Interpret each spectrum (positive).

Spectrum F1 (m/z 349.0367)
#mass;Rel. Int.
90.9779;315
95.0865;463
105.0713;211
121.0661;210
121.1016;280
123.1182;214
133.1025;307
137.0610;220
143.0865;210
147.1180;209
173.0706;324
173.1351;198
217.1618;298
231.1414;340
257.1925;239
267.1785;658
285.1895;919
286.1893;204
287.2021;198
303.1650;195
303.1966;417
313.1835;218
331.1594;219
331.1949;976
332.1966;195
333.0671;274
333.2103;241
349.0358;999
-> Ion formula C12H14KN4O4S+; adduct and structure open. Another ion of the same compound would help confirm this. It comes off at 3.1 min.

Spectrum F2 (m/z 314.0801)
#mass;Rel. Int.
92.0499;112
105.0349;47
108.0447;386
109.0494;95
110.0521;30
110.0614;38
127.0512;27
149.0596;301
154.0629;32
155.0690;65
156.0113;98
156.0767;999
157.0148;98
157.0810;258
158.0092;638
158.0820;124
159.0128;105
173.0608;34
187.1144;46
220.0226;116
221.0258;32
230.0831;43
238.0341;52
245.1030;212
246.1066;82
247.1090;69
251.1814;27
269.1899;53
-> By mass alone: 156.0767 C6H10N3O2+, 92.0499 C6H6N+. It comes off at 3.1 min.

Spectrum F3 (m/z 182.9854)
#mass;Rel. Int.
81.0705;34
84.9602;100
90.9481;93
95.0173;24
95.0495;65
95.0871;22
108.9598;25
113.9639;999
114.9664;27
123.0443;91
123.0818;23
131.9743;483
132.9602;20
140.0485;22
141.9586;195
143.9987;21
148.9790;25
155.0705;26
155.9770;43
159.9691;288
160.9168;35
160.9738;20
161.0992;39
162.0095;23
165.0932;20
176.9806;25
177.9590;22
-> Likely inorganic or metal-containing ion. It comes off at 3.1 min.

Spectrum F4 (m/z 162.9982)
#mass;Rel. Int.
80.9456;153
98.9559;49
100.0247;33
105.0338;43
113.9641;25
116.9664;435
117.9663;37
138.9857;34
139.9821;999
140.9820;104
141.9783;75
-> Likely inorganic or metal-containing ion. It comes off at 3.2 min.

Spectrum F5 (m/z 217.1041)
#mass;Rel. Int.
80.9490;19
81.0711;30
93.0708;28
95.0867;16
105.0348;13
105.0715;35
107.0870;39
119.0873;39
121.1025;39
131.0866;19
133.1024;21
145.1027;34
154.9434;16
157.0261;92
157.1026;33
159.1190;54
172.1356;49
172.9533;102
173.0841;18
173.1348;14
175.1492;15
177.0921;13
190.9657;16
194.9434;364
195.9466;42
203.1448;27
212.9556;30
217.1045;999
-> Likely inorganic or metal-containing ion. A better scan would help confirm this. It comes off at 3.2 min.

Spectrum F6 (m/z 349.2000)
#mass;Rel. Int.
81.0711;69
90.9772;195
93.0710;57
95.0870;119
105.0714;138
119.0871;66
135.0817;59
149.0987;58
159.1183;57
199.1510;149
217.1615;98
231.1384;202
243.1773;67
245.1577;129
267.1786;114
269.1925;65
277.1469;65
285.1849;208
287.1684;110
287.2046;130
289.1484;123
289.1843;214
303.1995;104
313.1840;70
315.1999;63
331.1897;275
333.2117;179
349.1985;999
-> Losses from the precursor: H2O to 331.1897, CH2O2 + H2O to 285.1849. By mass alone: 93.0710 C7H9+. It comes off at 3.2 min.

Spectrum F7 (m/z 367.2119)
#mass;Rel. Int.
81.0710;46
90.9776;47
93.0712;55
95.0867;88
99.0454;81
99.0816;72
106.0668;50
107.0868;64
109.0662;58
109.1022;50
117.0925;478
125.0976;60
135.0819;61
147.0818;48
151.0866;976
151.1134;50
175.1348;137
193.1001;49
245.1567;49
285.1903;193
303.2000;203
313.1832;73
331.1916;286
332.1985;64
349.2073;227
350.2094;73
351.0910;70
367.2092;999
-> Losses from the precursor: 2 H2O to 331.1916. By mass alone: 109.1022 C8H13+, 99.0816 C6H11O+, 95.0867 C7H11+. It comes off at 3.2 min.

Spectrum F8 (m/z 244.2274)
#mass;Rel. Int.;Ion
83.0867;14;
84.9610;32;
107.0874;32;
109.1024;13;
116.1447;12;
123.0454;17;
128.1451;71;
131.0867;12;
143.0866;26;
147.1179;17;
159.1182;17;
175.1133;25;
187.1143;18;
198.0928;13;
198.2215;574;C13H28N+ loss of CH2O2
199.1495;12;
199.2252;130;
217.1607;15;
221.0964;14;
227.1460;17;
240.9149;34;
244.2269;999;C14H30NO2+ precursor
-> Ion C14H30NO2+, likely [M+H]+ of C14H29NO2; structure open. Likely class: Carboxylic acids and derivatives. It comes off at 3.2 min.
Chance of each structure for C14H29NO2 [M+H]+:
  CCCCCCCCNC(C(=O)O)C(C)CC: 0.24
  2-Amino-tetradecanoic acid, CCCCCCCCCCCCC(N)C(=O)O: 0.05
  CCCCCCNC(CCCCCC)C(=O)O (in silico): 0.03
  CCCCCCCNC(CCCCC)C(=O)O (in silico): 0.03
  not listed: 0.65

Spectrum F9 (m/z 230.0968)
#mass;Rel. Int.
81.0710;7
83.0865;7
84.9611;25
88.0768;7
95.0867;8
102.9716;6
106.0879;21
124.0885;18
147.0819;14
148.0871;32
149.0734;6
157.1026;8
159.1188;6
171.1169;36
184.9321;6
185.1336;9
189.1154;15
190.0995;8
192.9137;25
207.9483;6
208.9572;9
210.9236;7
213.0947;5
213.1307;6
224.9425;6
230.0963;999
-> By mass alone: 95.0867 C7H11+, 88.0768 C4H10NO+, 83.0865 C6H11+, 81.0710 C6H9+. It comes off at 3.3 min.

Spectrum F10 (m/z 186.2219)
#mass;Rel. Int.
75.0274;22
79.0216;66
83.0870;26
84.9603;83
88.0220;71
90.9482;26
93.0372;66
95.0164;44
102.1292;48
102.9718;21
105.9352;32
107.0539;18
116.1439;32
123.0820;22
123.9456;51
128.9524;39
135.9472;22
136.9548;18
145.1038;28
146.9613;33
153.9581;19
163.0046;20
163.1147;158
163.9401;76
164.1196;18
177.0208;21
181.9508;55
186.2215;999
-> Best ion formula, uncertain: C12H28N+. The call may need more than this one scan. It comes off at 3.3 min.

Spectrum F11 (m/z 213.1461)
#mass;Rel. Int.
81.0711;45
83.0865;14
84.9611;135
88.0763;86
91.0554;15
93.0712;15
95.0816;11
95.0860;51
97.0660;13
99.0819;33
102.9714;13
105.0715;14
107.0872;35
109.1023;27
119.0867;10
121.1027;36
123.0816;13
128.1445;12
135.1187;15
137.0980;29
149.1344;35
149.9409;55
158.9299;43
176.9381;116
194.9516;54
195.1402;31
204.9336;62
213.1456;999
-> No confident match or formula. It comes off at 3.4 min.

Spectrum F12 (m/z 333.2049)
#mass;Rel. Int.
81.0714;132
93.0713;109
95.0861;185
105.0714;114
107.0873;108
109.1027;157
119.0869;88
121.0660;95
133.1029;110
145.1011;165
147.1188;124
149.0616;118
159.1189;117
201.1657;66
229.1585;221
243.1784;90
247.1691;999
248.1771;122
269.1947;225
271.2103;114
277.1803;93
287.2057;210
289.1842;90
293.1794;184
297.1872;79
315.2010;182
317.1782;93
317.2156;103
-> By mass alone: 145.1011 C11H13+, 121.0660 C8H9O+, 95.0861 C7H11+. It comes off at 3.5 min.

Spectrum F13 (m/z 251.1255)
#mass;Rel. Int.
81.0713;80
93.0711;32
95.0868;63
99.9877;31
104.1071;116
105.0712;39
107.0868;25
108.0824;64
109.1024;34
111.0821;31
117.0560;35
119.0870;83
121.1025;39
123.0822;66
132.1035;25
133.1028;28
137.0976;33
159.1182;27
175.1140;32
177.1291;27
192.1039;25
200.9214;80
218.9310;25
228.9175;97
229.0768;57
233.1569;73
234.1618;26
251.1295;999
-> By mass alone: 109.1024 C8H13+, 104.1071 C5H14NO+. Often a marker: 104.1071 (choline); isomers are possible. It comes off at 3.5 min.

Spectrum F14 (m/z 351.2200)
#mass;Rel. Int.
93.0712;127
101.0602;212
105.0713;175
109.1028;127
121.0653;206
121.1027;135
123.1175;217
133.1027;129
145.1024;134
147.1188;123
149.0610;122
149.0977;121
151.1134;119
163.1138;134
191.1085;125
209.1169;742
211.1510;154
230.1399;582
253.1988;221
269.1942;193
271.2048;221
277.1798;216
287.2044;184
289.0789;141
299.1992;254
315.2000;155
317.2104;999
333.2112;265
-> Losses from the precursor: H2O to 333.2112, 2 H2O to 315.2000, CH2O2 + H2O to 287.2044. By mass alone: 145.1024 C11H13+, 123.1175 C9H15+, 121.0653 C8H9O+, 101.0602 C5H9O2+. It comes off at 3.6 min.

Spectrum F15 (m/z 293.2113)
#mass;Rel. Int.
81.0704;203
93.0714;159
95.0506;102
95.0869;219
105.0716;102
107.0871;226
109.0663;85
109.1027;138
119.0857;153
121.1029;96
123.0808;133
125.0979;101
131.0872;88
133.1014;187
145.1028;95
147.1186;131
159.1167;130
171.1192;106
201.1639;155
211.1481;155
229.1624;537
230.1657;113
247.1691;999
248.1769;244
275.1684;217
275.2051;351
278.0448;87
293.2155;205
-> Ion formula C18H29O3+; adduct and structure open. It comes off at 3.6 min.

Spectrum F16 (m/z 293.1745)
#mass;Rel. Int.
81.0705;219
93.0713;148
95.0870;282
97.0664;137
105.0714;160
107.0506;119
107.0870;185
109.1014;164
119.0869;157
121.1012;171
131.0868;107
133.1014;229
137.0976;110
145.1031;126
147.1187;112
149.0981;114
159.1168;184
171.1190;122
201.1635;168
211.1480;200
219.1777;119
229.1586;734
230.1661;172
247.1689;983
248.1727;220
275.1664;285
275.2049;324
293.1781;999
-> Losses from the precursor: CH2O2 to 247.1689, CH2O2 + H2O to 229.1586. By mass alone: 159.1168 C12H15+, 133.1014 C10H13+, 131.0868 C10H11+, 109.1014 C8H13+, 81.0705 C6H9+. It comes off at 3.6 min.

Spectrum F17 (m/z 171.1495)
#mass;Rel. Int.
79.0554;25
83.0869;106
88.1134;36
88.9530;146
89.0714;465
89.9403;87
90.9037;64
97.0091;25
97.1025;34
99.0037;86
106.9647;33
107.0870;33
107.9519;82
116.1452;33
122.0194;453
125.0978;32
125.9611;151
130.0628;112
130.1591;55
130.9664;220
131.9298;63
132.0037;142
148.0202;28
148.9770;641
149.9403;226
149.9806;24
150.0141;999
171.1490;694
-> Best ion formula, uncertain: C9H19N2O+. The call may need more than this one scan. Much of the strong signal is not assigned to this ion. It comes off at 3.7 min.

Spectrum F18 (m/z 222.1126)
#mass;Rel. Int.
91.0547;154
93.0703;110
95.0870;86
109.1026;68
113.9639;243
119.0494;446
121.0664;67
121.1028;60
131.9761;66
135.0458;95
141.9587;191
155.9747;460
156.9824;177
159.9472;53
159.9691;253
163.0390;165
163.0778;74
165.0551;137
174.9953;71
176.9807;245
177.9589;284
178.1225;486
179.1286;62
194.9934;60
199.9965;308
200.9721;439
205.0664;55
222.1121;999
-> Ion formula C12H16NO3+; adduct and structure open. It comes off at 3.7 min.

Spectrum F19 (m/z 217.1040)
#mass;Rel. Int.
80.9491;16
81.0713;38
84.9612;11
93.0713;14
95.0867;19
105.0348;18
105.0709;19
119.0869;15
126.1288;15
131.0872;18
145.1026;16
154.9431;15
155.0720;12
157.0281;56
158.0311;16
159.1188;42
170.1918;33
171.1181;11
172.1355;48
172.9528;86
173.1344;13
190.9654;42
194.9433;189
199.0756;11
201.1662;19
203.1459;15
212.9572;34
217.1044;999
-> By mass alone: 171.1181 C13H15+, 105.0709 C8H9+. It comes off at 3.7 min.

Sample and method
Source given for the study: Homo sapiens
Instrument: Q Exactive
Study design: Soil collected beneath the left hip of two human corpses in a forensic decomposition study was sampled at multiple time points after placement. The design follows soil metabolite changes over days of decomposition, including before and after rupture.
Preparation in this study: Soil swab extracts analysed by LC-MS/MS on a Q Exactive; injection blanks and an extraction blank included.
Time: 2 days since placement
Treatment: corpse decomposition
Health: pre rupture
Setting: pine forest
Material: soil beneath corpse left hip
Dataset: Soil from Forensics Body Decomposition Project
Tags: Corpse, Swab, Decomposition
